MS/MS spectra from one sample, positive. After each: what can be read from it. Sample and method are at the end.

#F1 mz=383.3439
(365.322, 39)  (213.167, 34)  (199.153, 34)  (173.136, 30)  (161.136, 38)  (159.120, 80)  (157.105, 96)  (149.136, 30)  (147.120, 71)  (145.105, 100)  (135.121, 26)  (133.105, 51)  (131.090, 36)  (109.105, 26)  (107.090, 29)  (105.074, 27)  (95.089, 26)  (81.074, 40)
Ion formula probably C26H43N2+. This spectrum alone may not be enough to confirm it. Much of the strong signal is not assigned to this ion. Observed at 6.8 min.

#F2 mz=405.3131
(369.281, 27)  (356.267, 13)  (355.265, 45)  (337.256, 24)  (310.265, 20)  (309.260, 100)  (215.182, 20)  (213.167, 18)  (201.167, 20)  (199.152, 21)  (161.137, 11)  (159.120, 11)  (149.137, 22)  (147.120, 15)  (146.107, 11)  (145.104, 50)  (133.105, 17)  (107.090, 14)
Ion formula probably C27H42NaO+. Another ion of the same compound would help confirm this. Much of the strong signal is not assigned to this ion. Observed at 6.8 min.

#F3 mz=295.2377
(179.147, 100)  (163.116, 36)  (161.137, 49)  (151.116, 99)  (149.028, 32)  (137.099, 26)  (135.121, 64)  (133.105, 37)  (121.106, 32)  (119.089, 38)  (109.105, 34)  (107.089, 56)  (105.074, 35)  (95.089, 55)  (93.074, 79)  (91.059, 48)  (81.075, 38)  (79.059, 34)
No annotation. Observed at 6.9 min.

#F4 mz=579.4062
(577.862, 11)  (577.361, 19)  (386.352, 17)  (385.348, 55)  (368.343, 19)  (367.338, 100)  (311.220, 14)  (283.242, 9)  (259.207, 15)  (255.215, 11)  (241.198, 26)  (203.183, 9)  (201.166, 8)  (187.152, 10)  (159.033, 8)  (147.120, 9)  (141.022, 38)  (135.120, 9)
Unknown. Observed at 6.9 min.

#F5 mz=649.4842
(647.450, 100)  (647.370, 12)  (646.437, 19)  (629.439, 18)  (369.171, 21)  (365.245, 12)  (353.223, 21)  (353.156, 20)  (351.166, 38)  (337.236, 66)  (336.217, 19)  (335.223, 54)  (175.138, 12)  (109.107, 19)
Ion formula probably C40H66NaO5+. Another ion of the same compound would help confirm this. Observed at 7.2 min.

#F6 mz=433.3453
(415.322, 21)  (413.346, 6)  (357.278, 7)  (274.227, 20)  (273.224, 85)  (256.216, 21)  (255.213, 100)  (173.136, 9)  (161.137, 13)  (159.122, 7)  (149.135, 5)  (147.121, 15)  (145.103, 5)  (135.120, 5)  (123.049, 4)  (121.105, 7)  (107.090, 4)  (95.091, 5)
Ranked ion formulas (unconfirmed): C26H45N2O3+ (47% of fragment height). Observed at 7.2 min.

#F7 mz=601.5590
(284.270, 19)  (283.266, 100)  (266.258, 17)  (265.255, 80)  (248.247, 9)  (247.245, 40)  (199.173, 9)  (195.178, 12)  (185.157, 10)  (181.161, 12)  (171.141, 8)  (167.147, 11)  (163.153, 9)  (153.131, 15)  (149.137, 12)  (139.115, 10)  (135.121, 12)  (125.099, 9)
Ranked ion formulas (unconfirmed): C40H73O3+ (44% of fragment height). Top candidate: [M+H]+ of C40H72O3. If C40H73O3+: fragment formulas: 283.266 C18H35O2+, 265.255 C18H33O+, 247.245 C18H31+, 181.161 C12H21O+. Observed at 7.3 min.

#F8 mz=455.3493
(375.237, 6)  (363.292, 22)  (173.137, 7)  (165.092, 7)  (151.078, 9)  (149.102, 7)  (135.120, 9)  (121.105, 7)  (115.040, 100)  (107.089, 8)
Ranked ion formulas (unconfirmed): C25H47N2O5+ (55% of fragment height). Observed at 7.4 min.

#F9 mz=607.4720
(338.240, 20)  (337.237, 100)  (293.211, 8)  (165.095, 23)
Ion formula probably C38H64NaO4+. Another ion of the same compound would help confirm this. Confidence 0.68. Observed at 7.5 min.

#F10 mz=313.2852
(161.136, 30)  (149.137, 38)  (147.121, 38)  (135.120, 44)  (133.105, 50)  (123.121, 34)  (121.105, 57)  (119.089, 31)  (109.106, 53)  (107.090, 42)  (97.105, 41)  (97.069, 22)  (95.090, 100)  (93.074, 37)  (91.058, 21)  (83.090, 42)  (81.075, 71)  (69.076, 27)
Ion formula probably C18H37N2O2+. A better scan would help confirm this. Much of the strong signal is not assigned to this ion. Observed at 7.8 min.

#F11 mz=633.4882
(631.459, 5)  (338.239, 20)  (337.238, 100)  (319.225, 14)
Ranked ion formulas (unconfirmed): C37H65N2O6+ (80% of fragment height). Observed at 7.9 min.

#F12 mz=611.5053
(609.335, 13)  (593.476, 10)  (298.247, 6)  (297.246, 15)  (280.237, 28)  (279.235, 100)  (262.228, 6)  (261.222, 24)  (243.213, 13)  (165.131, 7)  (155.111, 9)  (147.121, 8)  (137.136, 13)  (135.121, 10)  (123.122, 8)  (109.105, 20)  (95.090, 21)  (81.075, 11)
A weak lead: FA 18:2 methyl ester, C19H34O2, [2M+Na]+. Another ion of the same compound would help confirm this. Confidence 0.52. Observed at 7.9 min.
Annotated peaks: m/z 243.213 C18H27+; m/z 279.235 C18H31O2+; m/z 297.246 C18H33O3+

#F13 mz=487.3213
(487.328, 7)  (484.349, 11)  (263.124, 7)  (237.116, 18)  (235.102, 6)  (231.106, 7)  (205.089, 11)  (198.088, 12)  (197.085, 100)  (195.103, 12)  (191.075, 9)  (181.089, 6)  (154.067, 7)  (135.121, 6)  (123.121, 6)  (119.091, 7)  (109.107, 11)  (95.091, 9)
Ranked ion formulas (unconfirmed): C25H47N2O5S+ (69% of fragment height). Observed at 8.0 min.

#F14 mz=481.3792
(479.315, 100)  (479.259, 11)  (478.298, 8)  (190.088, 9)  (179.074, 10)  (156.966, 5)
Reads as siloxane background ion. A better scan would help confirm this. Confidence 0.91. Observed at 8.1 min.

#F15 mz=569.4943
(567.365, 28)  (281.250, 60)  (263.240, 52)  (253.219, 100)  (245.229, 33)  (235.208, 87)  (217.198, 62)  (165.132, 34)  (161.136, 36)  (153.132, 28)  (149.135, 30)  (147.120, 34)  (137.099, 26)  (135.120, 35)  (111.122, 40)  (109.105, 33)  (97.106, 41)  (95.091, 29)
Unassigned. Observed at 8.4 min.

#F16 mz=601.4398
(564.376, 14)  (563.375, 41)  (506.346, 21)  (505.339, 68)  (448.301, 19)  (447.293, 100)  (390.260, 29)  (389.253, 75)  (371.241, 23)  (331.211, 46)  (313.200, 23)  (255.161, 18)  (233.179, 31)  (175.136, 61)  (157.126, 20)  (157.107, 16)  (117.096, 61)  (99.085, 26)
Unassigned. Observed at 8.4 min.

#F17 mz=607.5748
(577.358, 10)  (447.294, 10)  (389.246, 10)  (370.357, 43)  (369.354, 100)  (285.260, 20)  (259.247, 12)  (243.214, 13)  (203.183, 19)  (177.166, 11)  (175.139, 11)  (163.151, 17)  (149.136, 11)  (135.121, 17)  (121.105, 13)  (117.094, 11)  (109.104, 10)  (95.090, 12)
Unknown. Observed at 8.5 min.

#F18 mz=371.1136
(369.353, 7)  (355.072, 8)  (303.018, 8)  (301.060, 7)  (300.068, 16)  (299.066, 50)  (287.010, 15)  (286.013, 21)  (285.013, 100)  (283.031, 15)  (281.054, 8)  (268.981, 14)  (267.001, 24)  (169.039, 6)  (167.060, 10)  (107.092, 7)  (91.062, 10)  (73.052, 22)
Reads as siloxane background ion. Confidence 0.95. Observed at 8.5 min.

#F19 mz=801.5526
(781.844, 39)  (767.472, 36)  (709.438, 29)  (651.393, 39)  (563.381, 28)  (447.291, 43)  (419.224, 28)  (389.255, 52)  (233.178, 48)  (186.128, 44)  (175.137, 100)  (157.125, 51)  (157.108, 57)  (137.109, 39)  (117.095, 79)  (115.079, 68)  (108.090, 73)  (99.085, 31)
Not annotated. Observed at 8.9 min.

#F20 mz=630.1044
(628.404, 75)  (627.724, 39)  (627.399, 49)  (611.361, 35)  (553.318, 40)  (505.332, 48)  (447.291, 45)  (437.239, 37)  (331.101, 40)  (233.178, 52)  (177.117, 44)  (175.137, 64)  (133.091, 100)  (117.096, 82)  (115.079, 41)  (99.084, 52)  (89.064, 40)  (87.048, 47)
Reads as siloxane background ion. A better scan would help confirm this. Confidence 0.93. Observed at 9.0 min.

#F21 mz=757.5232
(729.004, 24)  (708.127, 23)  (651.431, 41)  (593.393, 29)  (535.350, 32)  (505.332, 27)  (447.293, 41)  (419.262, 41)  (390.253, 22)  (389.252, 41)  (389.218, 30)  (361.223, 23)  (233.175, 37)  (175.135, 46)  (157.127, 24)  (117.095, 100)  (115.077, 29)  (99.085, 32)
No annotation. Observed at 9.1 min.

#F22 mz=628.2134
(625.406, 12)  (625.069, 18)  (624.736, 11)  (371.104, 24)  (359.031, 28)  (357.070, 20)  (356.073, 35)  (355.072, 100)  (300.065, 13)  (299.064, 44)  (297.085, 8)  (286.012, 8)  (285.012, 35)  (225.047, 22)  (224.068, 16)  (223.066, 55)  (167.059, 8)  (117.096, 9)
Reads as siloxane background ion. Confidence 0.95. Observed at 9.1 min.

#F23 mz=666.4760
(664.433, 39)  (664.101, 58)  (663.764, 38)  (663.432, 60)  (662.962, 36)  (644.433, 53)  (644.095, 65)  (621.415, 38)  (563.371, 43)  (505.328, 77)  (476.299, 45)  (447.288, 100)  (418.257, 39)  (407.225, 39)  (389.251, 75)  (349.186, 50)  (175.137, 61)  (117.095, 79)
Precursor loses C2H7N to 621.415. Observed at 9.6 min.

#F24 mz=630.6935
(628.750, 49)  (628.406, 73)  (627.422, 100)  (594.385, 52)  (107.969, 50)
Reads as inorganic or metal-containing ion. A better scan would help confirm this. Confidence 0.73. Observed at 11.6 min.

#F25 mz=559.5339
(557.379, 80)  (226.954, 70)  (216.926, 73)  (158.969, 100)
Reads as inorganic or metal-containing ion. A better scan would help confirm this. Confidence 0.76. Observed at 11.6 min.

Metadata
Organism or sample type: Mus musculus
Mass spectrometer: impact
Study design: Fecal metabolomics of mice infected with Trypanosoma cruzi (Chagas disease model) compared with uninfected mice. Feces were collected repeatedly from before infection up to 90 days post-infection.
Sample metadata: extract: 50% methanol; infection phase: post; time: day 64 post-infection; method: LC-MS C18 positive ESI, maXis Impact; health: healthy; treatment: uninfected control; material: feces; latitude and longitude as deposited: 32.84 N, 117.26 W
Tags: Chagas, fecal, Trypanosoma cruzi
Accession: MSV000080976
